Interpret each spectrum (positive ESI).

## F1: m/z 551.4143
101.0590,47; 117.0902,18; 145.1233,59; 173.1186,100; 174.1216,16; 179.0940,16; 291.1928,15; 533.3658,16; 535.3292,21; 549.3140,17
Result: Low-mass fragments fit 145.1233 C8H17O2+. Elutes at 364 s.

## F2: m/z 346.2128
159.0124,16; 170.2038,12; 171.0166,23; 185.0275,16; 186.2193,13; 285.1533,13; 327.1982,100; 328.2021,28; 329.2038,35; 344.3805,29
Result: Not annotated. Elutes at 372 s.

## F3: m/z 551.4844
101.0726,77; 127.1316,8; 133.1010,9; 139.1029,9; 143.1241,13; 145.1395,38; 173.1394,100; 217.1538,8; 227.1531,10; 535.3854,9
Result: Low-mass fragments fit 133.1010 C10H13+. Elutes at 363 s.

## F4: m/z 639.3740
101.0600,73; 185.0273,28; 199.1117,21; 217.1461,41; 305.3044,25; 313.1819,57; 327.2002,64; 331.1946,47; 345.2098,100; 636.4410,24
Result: Low-mass fragments fit 101.0600 C5H9O2+. Elutes at 366 s.

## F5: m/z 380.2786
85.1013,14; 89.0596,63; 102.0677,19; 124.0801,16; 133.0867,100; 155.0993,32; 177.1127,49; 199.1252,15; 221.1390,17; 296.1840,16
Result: Low-mass fragments fit 133.0867 C6H13O3+, 89.0596 C4H9O2+, 85.1013 C6H13+. Often a marker: 133.0867 (polyethylene glycol unit), 89.0596 (polyethylene glycol unit); isomers are possible. Elutes at 413 s.

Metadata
Listed for the study as a whole: Homo sapiens, environmental samples
Mass spectrometer: maXis
Preparation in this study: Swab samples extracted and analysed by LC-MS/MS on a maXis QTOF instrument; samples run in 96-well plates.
Material: house floor surface
Dataset: Amazon skin and environmental samples
